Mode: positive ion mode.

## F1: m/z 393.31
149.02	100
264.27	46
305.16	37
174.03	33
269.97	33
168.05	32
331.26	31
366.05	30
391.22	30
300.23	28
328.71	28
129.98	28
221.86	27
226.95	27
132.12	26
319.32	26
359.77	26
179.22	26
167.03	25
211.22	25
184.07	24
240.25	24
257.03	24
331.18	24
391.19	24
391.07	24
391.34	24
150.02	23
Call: Tentative composition C23H41N2O3+. The call may need more than this one scan. It comes off at 609 s.

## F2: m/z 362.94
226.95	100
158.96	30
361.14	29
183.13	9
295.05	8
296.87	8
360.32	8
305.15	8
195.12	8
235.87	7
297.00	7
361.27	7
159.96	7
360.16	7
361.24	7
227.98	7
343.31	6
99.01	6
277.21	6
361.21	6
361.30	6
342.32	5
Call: Likely inorganic or metal-containing ion. This scan alone may not settle the call. Estimated probability 0.71. It comes off at 657 s.

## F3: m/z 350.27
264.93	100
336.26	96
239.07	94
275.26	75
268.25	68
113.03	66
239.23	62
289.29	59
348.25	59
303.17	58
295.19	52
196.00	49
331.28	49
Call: Tentative composition C21H36NO3+. This scan alone may not settle the call. It comes off at 468 s.

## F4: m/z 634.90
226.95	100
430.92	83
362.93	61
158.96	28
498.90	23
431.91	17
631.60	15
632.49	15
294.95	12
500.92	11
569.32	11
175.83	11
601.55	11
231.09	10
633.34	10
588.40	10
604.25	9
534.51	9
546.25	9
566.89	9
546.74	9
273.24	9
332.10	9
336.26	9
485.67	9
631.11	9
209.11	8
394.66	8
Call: Likely inorganic or metal-containing ion. Estimated probability 0.65. It comes off at 711 s.

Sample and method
Study organism: Homo sapiens
Instrument: maXis
Preparation in this study: Samples extracted with ethyl acetate or methanol; analysed by LC-MS/MS on a maXis qTOF instrument.
Extract: methanol
Clinical group: cystic fibrosis
Data set: Lung cysticFibrosis tandemMS
